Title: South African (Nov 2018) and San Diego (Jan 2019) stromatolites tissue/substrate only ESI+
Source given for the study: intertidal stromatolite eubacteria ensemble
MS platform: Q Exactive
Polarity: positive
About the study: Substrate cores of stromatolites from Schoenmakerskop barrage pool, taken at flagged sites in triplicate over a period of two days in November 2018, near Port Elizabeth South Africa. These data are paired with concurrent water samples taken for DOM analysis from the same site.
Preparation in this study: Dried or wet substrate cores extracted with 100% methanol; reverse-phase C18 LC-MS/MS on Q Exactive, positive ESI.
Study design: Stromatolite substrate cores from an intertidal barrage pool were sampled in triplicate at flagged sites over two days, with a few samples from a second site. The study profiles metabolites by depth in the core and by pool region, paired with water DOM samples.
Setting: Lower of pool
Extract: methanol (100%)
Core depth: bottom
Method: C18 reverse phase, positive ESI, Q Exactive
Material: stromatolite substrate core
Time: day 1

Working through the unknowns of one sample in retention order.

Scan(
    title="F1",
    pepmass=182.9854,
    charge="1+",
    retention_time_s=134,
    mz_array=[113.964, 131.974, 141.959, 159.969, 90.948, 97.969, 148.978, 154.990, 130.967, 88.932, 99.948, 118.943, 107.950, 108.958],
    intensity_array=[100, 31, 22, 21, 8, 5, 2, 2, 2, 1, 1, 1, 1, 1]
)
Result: Likely inorganic or metal-containing ion. Confidence 0.80.

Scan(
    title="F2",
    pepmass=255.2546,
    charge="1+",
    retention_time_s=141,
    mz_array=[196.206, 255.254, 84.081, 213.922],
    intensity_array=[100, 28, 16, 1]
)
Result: C14H31N4+; most likely C14H30N4 as [M+H]+. No structure assigned. Confidence 0.75.

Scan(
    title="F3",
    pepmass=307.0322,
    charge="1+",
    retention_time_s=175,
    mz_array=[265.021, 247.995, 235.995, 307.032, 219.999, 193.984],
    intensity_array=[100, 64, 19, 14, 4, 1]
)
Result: Precursor loses C2H2O to 265.021. Ion formula probably C12H11N4O2S2+. Confidence 0.54.

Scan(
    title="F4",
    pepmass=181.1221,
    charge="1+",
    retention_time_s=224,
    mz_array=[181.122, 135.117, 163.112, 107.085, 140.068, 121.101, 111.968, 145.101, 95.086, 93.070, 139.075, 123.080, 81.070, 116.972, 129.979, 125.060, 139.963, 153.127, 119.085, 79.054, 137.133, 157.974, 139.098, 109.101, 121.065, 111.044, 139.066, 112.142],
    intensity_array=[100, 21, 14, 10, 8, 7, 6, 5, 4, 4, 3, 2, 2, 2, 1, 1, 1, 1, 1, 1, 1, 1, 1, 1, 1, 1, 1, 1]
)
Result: Precursor loses H2O to 163.112, 2 H2O to 145.101, CH2O2 to 135.117, C2H4O2 to 121.101. Likely Dihydroactinidiolide, CC1(C)CCCC2(C)OC(=O)C=C12 (C11H16O2, [M+H]+). Confidence 0.82.
Possible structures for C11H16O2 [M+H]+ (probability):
0.82 Dihydroactinidiolide, CC1(C)CCCC2(C)OC(=O)C=C12
0.18 not listed

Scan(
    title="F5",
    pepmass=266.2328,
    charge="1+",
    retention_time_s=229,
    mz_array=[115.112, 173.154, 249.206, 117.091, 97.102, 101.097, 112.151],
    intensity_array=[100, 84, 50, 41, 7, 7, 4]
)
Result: Precursor loses NH3 to 249.206. Likely Tri(propylene glycol) butyl ether, CCCCOCC(C)OCC(C)OCC(C)O (C13H28O4, [M+NH4]+). Confidence 0.71.
Possible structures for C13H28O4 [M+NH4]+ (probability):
0.71 Tri(propylene glycol) butyl ether, CCCCOCC(C)OCC(C)OCC(C)O
0.08 3-[3-(3-butoxypropoxy)propoxy]propan-1-ol, CCCCOCCCOCCCOCCCO
0.21 not listed

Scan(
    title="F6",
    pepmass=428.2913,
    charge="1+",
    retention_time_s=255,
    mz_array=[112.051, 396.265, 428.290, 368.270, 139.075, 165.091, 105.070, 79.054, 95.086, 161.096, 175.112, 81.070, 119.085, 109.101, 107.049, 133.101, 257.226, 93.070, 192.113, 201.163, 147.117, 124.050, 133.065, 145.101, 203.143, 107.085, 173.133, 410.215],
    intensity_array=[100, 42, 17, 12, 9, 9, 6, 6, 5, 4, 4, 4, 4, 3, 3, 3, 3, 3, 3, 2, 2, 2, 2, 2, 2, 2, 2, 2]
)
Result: Precursor loses CH4O to 396.265, C2H4O2 to 368.270. Main product ions: 396.265 C24H34N3O2+, 368.270 C23H34N3O+, 165.091 C10H13O2+, 139.075 C8H11O2+, 112.051 C4H6N3O+, 105.070 C8H9+. C25H38N3O3+; most likely C25H37N3O3 as [M+H]+. No structure assigned. Confidence 0.87.

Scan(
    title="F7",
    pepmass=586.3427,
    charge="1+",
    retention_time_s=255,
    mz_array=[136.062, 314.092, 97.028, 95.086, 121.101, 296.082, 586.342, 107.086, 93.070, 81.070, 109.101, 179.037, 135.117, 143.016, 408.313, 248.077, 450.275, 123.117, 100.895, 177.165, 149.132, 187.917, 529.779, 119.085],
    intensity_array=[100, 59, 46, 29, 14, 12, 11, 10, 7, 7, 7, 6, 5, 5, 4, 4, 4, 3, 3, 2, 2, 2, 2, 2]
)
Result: Small ions: 136.062 C5H6N5+, 121.101 C9H13+, 109.101 C8H13+, 107.086 C8H11+, 97.028 C5H5O2+, 95.086 C7H11+, 93.070 C7H9+, 81.070 C6H9+. Possible markers: 136.062 (protonated adenine). No confident formula. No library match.

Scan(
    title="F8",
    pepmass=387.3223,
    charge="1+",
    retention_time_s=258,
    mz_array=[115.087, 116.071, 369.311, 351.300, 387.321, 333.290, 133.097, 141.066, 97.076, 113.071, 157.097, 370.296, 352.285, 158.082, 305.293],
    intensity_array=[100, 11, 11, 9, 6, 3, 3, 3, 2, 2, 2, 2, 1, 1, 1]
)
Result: Precursor loses H2O to 369.311. Tentatively 3-hydroxyhexadecanoyl ornithine, CCCCCCCCCCCCCC(O)CC(=O)NC(CCCN)C(=O)O or a related isomer (C21H42N2O4, [M+H]+). Class: Carboxylic acids and derivatives. Confidence 0.55.
Possible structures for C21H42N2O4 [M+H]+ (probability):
0.55 3-hydroxyhexadecanoyl ornithine, CCCCCCCCCCCCCC(O)CC(=O)NC(CCCN)C(=O)O
0.45 not listed

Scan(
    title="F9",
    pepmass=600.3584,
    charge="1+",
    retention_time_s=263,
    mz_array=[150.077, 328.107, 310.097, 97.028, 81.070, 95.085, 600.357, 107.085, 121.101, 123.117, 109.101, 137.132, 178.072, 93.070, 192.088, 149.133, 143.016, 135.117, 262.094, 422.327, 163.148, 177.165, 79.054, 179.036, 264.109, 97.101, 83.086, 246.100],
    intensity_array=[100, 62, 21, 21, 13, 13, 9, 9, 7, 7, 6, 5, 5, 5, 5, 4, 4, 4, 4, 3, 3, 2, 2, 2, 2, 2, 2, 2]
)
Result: Small ions: 150.077 C6H8N5+, 123.117 C9H15+, 121.101 C9H13+, 109.101 C8H13+, 107.085 C8H11+, 97.028 C5H5O2+, 95.085 C7H11+, 81.070 C6H9+. Formula candidates: C32H50N5O4S+ (score 0.08, explains 100%). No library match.

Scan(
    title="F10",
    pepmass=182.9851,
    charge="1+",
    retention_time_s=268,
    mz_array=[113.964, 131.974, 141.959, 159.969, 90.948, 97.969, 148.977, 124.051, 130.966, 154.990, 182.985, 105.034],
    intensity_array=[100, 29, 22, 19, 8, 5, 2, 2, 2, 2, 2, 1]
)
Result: Likely inorganic or metal-containing ion. Confidence 0.80.

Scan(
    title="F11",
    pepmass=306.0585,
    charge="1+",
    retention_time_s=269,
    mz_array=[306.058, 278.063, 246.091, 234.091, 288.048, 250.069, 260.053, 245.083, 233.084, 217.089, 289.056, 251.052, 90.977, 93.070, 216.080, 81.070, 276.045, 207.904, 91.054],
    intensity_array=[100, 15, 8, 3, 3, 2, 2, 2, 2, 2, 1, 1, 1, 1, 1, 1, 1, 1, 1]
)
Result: Precursor loses H2O to 288.048, CO to 278.063, CH2O2 to 260.053. C18H12NO2S+; most likely C18H11NO2S as [M+H]+. No structure assigned. Confidence 0.74.

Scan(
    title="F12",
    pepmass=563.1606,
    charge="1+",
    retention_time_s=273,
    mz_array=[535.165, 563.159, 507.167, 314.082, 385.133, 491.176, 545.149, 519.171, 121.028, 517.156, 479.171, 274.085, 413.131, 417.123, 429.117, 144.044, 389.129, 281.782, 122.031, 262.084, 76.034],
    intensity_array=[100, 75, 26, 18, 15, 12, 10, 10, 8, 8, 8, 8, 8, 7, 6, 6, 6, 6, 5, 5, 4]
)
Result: Precursor loses H2O to 545.149, CO to 535.165, CO2 to 519.171. Ion formula probably C36H23N2O5+. Confidence 0.62.

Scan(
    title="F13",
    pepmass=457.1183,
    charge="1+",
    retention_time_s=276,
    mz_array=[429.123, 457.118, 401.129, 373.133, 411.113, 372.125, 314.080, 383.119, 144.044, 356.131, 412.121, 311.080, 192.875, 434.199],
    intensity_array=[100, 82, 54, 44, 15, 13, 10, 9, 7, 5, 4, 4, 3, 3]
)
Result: Precursor loses CO to 429.123, CH2O2 to 411.113. C29H17N2O4+; most likely C29H16N2O4 as [M+H]+. No structure assigned. Confidence 0.81.

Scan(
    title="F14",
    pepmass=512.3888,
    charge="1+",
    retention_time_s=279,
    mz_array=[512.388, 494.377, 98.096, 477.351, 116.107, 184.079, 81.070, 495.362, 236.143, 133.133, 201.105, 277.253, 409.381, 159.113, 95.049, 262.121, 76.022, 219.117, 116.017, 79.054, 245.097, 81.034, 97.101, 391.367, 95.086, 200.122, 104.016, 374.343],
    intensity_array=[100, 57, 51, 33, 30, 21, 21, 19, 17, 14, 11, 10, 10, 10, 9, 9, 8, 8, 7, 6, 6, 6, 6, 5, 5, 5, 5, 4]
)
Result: Precursor loses NH3 to 495.362, H2O to 494.377, H2O + NH3 to 477.351. Small ions: 159.113 C7H15N2O2+, 133.133 C6H17N2O+, 116.107 C6H14NO+, 98.096 C6H12N+, 95.049 C6H7O+, 81.070 C6H9+, 81.034 C5H5O+, 79.054 C6H7+. Formula candidates: C28H54N3O3S+ (score 0.75, explains 96%). Top candidate: [M+H]+ of C28H53N3O3S. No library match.

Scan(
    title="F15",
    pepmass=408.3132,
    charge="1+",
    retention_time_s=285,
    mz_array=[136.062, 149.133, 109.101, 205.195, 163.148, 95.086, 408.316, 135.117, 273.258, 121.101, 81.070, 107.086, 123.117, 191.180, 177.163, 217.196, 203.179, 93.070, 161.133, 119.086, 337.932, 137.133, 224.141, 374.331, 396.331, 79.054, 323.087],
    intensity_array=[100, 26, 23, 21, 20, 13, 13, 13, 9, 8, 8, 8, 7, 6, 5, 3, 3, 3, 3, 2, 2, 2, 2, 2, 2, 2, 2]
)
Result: Fragments: 149.133 C11H17+, 136.062 C5H6N5+. C25H38N5+; most likely C25H37N5 as [M+H]+. No structure assigned. Confidence 0.87.
Possible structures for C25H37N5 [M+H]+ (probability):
0.07 C=C1CCC2C(C)(C)CCCC2(C)C1CCC(C)=CCn1cnc2ncnc(N)c21 (in silico)
0.05 CC(C)=CCCC(C)=CCCC(C)=CCCC(C)=CCn1cnc2ncnc(N)c21
0.04 CC(=CCn1cnc2ncnc(N)c21)CCC1(C)C(C)CCC2(C)C(C)=CCCC21 (in silico)
0.03 CC(=CCn1cnc2ncnc(N)c21)CCC1(C)C2=CCCC(C)(C)C2CCC1C (in silico)
0.81 not listed

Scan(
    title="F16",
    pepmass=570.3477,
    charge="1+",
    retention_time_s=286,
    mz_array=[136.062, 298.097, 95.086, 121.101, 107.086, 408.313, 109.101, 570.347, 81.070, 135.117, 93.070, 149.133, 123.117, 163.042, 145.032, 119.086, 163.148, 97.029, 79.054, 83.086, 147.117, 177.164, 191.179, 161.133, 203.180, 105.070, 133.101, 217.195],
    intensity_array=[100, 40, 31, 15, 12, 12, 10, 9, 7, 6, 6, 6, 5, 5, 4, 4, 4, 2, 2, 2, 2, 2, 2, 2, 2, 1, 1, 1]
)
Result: Small ions: 136.062 C5H6N5+, 135.117 C10H15+, 121.101 C9H13+, 109.101 C8H13+, 107.086 C8H11+, 95.086 C7H11+, 93.070 C7H9+, 81.070 C6H9+. Possible markers: 136.062 (protonated adenine). No confident formula. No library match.

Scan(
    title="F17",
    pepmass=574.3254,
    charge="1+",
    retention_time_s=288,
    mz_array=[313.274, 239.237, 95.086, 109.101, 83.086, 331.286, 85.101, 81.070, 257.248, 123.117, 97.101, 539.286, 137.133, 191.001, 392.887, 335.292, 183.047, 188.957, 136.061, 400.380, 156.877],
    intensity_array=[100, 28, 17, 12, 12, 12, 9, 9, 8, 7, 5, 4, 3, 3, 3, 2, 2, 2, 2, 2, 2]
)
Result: Tentatively the lipid SQMG 16:0 (C25H48O11S, [M+NH4]+). Confidence 0.59.

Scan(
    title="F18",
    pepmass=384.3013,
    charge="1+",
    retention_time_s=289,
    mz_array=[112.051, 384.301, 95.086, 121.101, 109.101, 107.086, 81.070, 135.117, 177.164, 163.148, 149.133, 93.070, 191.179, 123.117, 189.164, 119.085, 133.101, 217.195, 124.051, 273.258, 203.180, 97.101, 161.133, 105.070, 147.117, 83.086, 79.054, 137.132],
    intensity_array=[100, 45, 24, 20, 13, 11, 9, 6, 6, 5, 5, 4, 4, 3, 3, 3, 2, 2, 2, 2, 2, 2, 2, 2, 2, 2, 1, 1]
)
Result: C24H38N3O+; most likely C24H37N3O as [M+H]+. No structure assigned. Confidence 0.71.

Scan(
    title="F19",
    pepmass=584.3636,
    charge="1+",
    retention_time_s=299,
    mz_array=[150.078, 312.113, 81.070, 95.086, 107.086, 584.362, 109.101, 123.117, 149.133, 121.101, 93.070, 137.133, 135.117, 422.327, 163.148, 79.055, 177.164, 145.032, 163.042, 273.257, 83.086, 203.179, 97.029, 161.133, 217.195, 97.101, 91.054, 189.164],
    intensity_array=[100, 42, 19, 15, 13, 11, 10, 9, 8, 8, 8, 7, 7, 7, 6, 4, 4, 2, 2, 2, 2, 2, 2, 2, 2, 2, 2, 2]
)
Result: Small ions: 150.078 C6H8N5+, 149.133 C11H17+, 123.117 C9H15+, 121.101 C9H13+, 109.101 C8H13+, 107.086 C8H11+, 95.086 C7H11+, 81.070 C6H9+. No confident formula. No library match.
